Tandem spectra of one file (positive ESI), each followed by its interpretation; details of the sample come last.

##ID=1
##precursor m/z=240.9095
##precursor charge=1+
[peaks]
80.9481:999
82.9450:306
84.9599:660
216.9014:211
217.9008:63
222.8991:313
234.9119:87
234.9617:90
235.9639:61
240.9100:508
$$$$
Reads as inorganic or metal-containing ion. (p = 0.80). RT = 1.1 min

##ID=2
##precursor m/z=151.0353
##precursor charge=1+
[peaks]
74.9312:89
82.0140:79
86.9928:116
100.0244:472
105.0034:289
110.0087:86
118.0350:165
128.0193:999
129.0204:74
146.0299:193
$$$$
Probably not a sample metabolite as such: magnesium adduct ion, MgC5H7N2O2+. (p = 0.79). RT = 1.1 min

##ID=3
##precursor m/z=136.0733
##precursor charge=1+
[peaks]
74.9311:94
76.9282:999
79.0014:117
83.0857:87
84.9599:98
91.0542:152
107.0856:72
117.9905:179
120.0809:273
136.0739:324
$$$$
Ion formula C6H11NNaO+; adduct and structure open. Another ion of the same compound would help confirm this. RT = 1.2 min

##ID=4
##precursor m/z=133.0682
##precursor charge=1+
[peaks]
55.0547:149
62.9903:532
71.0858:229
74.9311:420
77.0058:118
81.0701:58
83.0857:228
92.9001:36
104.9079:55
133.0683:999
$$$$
Ion formula probably C6H13OS+. (p = 0.70). RT = 1.2 min.
Annotated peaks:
  m/z 133.0683 C6H13OS+ precursor
  m/z 83.0857 C6H11+ (H2OS lost)
  m/z 81.0701 C6H9+ (H4OS lost)
  m/z 77.0058 C2H5OS+ (C4H8 lost)
  m/z 71.0858 C5H11+ (CH2OS lost)
  m/z 62.9903 CH3OS+ (C5H10 lost)
  m/z 55.0547 C4H7+ (C2H6OS lost)
Chance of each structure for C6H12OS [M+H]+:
  1-sulfinylhexane, CCCCCC=S=O: 0.17
  3-methyl-1-sulfinylpentane, CCC(C)CC=S=O: 0.04
  none of these: 0.79

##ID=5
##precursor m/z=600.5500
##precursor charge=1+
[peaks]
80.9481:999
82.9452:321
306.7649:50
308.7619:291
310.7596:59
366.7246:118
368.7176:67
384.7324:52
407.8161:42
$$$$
Reads as inorganic or metal-containing ion. (p = 0.80). RT = 1.2 min

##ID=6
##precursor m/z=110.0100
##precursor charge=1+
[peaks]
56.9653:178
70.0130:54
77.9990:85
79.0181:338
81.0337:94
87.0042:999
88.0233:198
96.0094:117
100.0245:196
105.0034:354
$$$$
Probably not a sample metabolite as such: magnesium adduct ion, MgC3H4NO2+. (p = 0.94). RT = 1.2 min

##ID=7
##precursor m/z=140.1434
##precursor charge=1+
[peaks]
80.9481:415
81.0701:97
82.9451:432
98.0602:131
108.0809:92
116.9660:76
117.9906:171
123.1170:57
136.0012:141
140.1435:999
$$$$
Ion formula probably C9H18N+. Some main peaks are unassigned, so the spectrum may be mixed. RT = 1.2 min

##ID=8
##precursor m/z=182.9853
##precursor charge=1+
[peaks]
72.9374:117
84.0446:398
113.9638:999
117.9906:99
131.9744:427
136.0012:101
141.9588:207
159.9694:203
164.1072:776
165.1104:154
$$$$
Reads as inorganic or metal-containing ion. This scan alone may not settle the call. (p = 0.78). RT = 1.3 min

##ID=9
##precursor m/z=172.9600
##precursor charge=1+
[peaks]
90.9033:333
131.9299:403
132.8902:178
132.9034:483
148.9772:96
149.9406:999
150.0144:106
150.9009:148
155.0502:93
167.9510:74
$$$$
Reads as inorganic or metal-containing ion. (p = 0.80). RT = 1.3 min

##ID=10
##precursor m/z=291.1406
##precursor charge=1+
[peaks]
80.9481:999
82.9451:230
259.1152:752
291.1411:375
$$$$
Ion formula probably C11H24NaO7+. Another ion of the same compound would help confirm this. Some main peaks are unassigned, so the spectrum may be mixed. RT = 1.3 min

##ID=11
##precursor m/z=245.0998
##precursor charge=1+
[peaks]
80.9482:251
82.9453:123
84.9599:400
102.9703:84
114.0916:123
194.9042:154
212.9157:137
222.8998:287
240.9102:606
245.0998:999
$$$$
Reads as inorganic or metal-containing ion. (p = 0.80). RT = 1.3 min

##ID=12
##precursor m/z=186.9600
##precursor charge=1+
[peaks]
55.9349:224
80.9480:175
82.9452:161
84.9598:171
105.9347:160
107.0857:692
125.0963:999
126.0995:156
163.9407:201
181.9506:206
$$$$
Reads as inorganic or metal-containing ion. This scan alone may not settle the call. (p = 0.77). RT = 1.3 min

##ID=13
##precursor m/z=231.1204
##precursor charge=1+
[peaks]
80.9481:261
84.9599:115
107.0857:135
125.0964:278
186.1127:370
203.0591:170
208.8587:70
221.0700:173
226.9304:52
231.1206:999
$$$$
Ion formula C9H20NaO5+; adduct and structure open. Another ion of the same compound would help confirm this. RT = 1.3 min

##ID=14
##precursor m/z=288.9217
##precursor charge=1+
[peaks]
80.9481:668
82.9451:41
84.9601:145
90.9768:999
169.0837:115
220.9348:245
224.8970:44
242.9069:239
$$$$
Reads as inorganic or metal-containing ion. (p = 0.80). RT = 1.3 min

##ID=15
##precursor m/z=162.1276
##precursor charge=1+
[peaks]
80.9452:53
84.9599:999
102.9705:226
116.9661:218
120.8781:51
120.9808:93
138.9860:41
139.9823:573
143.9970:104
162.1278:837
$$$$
Reads as inorganic or metal-containing ion. (p = 0.80). RT = 1.4 min

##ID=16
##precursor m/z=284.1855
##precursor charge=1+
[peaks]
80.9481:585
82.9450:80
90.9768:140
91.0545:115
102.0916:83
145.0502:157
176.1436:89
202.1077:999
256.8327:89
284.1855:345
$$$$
Ion formula probably C15H26NO4+. (p = 0.69). RT = 1.4 min.
Annotated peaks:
  m/z 284.1855 C15H26NO4+ precursor
  m/z 202.1077 C9H16NO4+ (C6H10 lost)
  m/z 176.1436 C12H18N+
  m/z 145.0502 C6H9O4+
  m/z 102.0916 C5H12NO+
  m/z 91.0545 C7H7+

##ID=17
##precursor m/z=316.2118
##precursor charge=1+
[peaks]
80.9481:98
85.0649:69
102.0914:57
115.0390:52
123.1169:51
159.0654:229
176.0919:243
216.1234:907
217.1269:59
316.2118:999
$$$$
Tentatively COC(=O)CCC(=O)OCCN1C(C)(C)CC(O)CC1(C)C (C16H29NO5, [M+H]+). (p = 0.65). RT = 1.4 min.
Annotated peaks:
  m/z 316.2118 C16H30NO5+ precursor
  m/z 216.1234 C10H18NO4+
  m/z 176.0919 C7H14NO4+
  m/z 159.0654 C7H11O4+
  m/z 123.1169 C9H15+
  m/z 115.0390 C5H7O3+
  m/z 102.0914 C5H12NO+
  m/z 85.0649 C5H9O+
Chance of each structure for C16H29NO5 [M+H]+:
  COC(=O)CCC(=O)OCCN1C(C)(C)CC(O)CC1(C)C: 0.65
  C=C(CC(=O)OC)OOCCN1C(C)(C)CC(O)CC1(C)C: 0.06
  COC(=O)CCC(=O)OCCN1C(C)(C)CCC(O)C1(C)C: 0.03
  none of these: 0.26

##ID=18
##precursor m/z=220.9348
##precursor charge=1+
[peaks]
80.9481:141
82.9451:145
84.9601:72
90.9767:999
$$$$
Reads as inorganic or metal-containing ion. (p = 0.80). RT = 1.4 min

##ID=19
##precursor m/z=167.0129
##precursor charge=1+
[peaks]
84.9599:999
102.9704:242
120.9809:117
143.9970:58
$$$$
Reads as inorganic or metal-containing ion. (p = 0.80). RT = 1.4 min

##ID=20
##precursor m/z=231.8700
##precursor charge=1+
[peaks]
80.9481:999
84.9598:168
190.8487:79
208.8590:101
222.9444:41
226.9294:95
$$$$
Reads as inorganic or metal-containing ion. (p = 0.80). RT = 1.4 min

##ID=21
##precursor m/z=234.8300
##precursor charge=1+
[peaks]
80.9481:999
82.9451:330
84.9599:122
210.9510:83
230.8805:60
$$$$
Reads as inorganic or metal-containing ion. (p = 0.80). RT = 1.4 min

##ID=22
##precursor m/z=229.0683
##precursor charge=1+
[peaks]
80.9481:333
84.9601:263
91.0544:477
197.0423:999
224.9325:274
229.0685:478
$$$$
Ion formula probably C8H14NaO6+. This spectrum alone may not be enough to confirm it. (p = 0.52). RT = 1.4 min.
Annotated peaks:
  m/z 229.0685 C8H14NaO6+ precursor
  m/z 197.0423 C7H10NaO5+ (CH4O lost)
  m/z 91.0544 C7H7+

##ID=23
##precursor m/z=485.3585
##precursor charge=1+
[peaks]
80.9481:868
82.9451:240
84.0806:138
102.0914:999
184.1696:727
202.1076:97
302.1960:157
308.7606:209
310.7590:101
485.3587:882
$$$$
[M+H]+ of C26H48N2O6; a weak lead is CC1(C)CC(OC(=O)CCC(=O)OC2CC(C)(C)N(CCO)C(C)(C)C2)CC(C)(C)N1CCO or something close to it. (p = 0.51). RT = 1.5 min.
Annotated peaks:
  m/z 485.3587 C26H49N2O6+ precursor
  m/z 302.1960 C15H28NO5+
  m/z 202.1076 C9H16NO4+
  m/z 184.1696 C11H22NO+
  m/z 102.0914 C5H12NO+
  m/z 84.0806 C5H10N+
Chance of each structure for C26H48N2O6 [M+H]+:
  CC1(C)CC(OC(=O)CCC(=O)OC2CC(C)(C)N(CCO)C(C)(C)C2)CC(C)(C)N1CCO: 0.33
  CCON1C(C)(C)CC(OC(=O)CCC(=O)OC2CC(C)(C)N(OCC)C(C)(C)C2)CC1(C)C: 0.04
  none of these: 0.63

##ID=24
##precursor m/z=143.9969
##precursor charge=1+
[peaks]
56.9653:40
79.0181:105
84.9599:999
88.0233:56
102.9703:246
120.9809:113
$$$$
Reads as inorganic or metal-containing ion. (p = 0.80). RT = 1.5 min

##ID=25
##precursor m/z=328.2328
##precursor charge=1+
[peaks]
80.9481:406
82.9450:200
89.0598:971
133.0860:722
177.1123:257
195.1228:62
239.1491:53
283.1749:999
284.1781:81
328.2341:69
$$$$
Tentatively CCOCCOCCOCCOCCOCCOCCO (C14H30O7, [M+NH4]+). Likely class: Organooxygen compounds. (p = 0.61). RT = 1.5 min.
Annotated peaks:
  m/z 328.2341 C14H34NO7+ precursor
  m/z 283.1749 C12H27O7+ (C2H7N lost)
  m/z 239.1491 C10H23O6+ (C4H11NO lost)
  m/z 195.1228 C8H19O5+
  m/z 177.1123 C8H17O4+
  m/z 133.0860 C6H13O3+
  m/z 89.0598 C4H9O2+
Chance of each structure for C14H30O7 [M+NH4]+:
  CCOCCOCCOCCOCCOCCOCCO: 0.61
  none of these: 0.39

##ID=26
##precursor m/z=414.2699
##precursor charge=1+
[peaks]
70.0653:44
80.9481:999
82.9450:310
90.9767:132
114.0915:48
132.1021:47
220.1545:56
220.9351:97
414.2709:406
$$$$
Ion formula probably C18H40NO9+. This scan alone may not settle the call. Some main peaks are unassigned, so the spectrum may be mixed. RT = 1.5 min

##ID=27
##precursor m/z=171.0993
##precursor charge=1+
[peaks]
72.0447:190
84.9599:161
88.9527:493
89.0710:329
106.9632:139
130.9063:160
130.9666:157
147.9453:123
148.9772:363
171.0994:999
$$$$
Ion formula C7H16NaO3+; adduct and structure open. Another ion of the same compound would help confirm this. Some main peaks are unassigned, so the spectrum may be mixed. RT = 1.5 min

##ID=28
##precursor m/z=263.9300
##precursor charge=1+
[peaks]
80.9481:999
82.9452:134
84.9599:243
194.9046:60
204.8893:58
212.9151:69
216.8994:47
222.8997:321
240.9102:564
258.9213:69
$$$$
Reads as inorganic or metal-containing ion. (p = 0.80). RT = 1.5 min

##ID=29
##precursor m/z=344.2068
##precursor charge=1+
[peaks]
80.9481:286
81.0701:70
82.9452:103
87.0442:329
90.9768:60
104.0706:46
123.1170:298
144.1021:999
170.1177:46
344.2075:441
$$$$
Ion formula probably C17H30NO6+. (p = 0.50). RT = 1.5 min.
Annotated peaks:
  m/z 344.2075 C17H30NO6+ precursor
  m/z 170.1177 C9H16NO2+
  m/z 144.1021 C7H14NO2+
  m/z 123.1170 C9H15+
  m/z 104.0706 C4H10NO2+
  m/z 87.0442 C4H7O2+
  m/z 81.0701 C6H9+
Chance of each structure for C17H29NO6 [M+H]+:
  CC(=O)OCCN1C(C)(C)CC(OC(=O)CCC(=O)O)CC1(C)C (in silico): 0.13
  none of these: 0.87

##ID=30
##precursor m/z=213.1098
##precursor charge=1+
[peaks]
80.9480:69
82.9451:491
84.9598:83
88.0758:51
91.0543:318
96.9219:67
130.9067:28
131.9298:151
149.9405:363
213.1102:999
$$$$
Reads as inorganic or metal-containing ion. This scan alone may not settle the call. (p = 0.78). RT = 1.6 min

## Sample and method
Source given for the study: environmental samples
MS platform: Q Exactive
Preparation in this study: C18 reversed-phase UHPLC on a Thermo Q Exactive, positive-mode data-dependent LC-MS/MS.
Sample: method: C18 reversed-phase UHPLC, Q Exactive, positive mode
Data set: EMP 500 Metabolomics
